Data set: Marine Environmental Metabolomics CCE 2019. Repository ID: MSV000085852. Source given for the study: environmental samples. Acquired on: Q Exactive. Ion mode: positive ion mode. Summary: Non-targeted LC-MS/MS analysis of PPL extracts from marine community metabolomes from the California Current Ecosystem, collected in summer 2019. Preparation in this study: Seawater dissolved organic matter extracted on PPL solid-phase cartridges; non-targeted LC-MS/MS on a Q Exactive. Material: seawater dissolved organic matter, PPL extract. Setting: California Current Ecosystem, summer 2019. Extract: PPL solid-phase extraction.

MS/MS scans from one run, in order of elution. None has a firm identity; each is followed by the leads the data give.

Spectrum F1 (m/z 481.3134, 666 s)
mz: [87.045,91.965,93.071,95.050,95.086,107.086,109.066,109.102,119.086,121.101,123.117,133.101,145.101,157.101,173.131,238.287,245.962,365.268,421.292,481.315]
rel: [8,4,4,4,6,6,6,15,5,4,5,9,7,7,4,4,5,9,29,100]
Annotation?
Ion C25H46NaO7+, likely [M+Na]+ of C25H46O7; structure open. This ion alone may not settle the call. Confidence 0.89.
Assigned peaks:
481.315 C25H46NaO7+ (precursor)
157.101 C12H13+
145.101 C11H13+
123.117 C9H15+
119.086 C9H11+
109.102 C8H13+
109.066 C7H9O+
107.086 C8H11+
95.086 C7H11+
95.050 C6H7O+
93.071 C7H9+
87.045 C4H7O2+

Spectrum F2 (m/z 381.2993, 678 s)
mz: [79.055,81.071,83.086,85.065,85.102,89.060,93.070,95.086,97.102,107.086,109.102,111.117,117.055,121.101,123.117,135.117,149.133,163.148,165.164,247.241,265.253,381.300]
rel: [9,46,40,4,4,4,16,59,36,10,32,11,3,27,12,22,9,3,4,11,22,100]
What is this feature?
Ion formula probably C23H41O4+.
Assigned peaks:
381.300 C23H41O4+ (precursor)
265.253 C18H33O+
165.164 C12H21+
163.148 C12H19+
149.133 C11H17+
135.117 C10H15+
123.117 C9H15+
117.055 C5H9O3+
111.117 C8H15+
109.102 C8H13+
107.086 C8H11+
97.102 C7H13+
95.086 C7H11+
93.070 C7H9+
85.102 C6H13+
85.065 C5H9O+
83.086 C6H11+
81.071 C6H9+
79.055 C6H7+

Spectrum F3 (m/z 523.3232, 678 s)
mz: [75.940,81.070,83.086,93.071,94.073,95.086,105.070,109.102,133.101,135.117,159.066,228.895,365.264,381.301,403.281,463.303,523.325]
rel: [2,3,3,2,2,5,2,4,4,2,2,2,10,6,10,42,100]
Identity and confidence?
Ion C27H48NaO8+, likely [M+Na]+ of C27H48O8; structure open. Confidence 0.97.
Assigned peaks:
523.325 C27H48NaO8+ (precursor)
463.303 C25H44NaO6+
381.301 C23H41O4+
159.066 C7H11O4+
135.117 C10H15+
109.102 C8H13+
105.070 C8H9+
95.086 C7H11+
93.071 C7H9+
83.086 C6H11+
81.070 C6H9+
Ranked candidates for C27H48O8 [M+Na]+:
2,3-diacetyloxypropyl 12-acetyloxyoctadecanoate, CCCCCCC(CCCCCCCCCCC(=O)OCC(COC(C)=O)OC(C)=O)OC(C)=O, p=30%
1,3-diacetyloxypropan-2-yl 12-acetyloxyoctadecanoate, CCCCCCC(CCCCCCCCCCC(=O)OC(COC(C)=O)COC(C)=O)OC(C)=O, p=13%
CCCCCCCC(CCCCCCCCCC(=O)OCC(COC(C)=O)OC(C)=O)OC(C)=O, p=10%
2,3-diacetyloxypropyl 10-acetyloxyoctadecanoate, CCCCCCCCC(CCCCCCCCC(=O)OCC(COC(C)=O)OC(C)=O)OC(C)=O, p=5%
2,3-diacetyloxypropyl 3-acetyloxyoctadecanoate, CCCCCCCCCCCCCCCC(CC(=O)OCC(COC(C)=O)OC(C)=O)OC(C)=O, p=4%
none of these, p=38%

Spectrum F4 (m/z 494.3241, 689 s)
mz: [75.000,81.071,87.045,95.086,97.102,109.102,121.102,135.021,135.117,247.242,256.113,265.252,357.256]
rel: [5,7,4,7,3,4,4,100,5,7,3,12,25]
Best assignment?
Low-mass fragments fit 95.086 C7H11+, 81.071 C6H9+. Formula candidates: C24H49NO7P+ (score 0.42, explains 81%). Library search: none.

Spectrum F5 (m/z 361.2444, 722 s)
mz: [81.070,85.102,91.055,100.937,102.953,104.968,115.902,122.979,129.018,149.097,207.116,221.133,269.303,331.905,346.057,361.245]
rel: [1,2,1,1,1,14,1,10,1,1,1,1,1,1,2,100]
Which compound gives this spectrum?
Low-mass fragments fit 91.055 C7H7+, 85.102 C6H13+. Formula: undetermined. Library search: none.

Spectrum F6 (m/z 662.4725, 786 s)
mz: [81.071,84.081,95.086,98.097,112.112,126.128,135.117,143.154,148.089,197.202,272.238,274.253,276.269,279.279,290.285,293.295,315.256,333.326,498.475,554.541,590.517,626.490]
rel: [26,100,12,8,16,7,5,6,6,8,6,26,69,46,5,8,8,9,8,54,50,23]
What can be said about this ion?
Low-mass fragments fit 143.154 C8H19N2+, 135.117 C10H15+, 126.128 C8H16N+, 112.112 C7H14N+, 98.097 C6H12N+, 95.086 C7H11+, 84.081 C5H10N+, 81.071 C6H9+. Commonly read as 84.081 (lysine or pipecolate immonium), though other structures fit. Formula: undetermined. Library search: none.

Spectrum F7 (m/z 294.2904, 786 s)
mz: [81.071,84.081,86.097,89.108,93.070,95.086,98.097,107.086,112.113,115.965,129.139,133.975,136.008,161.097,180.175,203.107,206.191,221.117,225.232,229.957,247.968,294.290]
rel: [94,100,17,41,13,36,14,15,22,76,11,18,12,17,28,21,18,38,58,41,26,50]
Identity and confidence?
Low-mass fragments fit 129.139 C7H17N2+, 112.113 C7H14N+, 107.086 C8H11+, 98.097 C6H12N+, 95.086 C7H11+, 93.070 C7H9+, 89.108 C4H13N2+, 86.097 C5H12N+, 84.081 C5H10N+, 81.071 C6H9+. Commonly read as 86.097 (leucine or isoleucine immonium), 84.081 (lysine or pipecolate immonium), though other structures fit. Formula: undetermined. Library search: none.

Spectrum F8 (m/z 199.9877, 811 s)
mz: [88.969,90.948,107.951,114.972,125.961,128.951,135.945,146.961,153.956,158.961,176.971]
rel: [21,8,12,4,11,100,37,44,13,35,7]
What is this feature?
Reads as inorganic or metal-containing ion. Confidence 0.80.
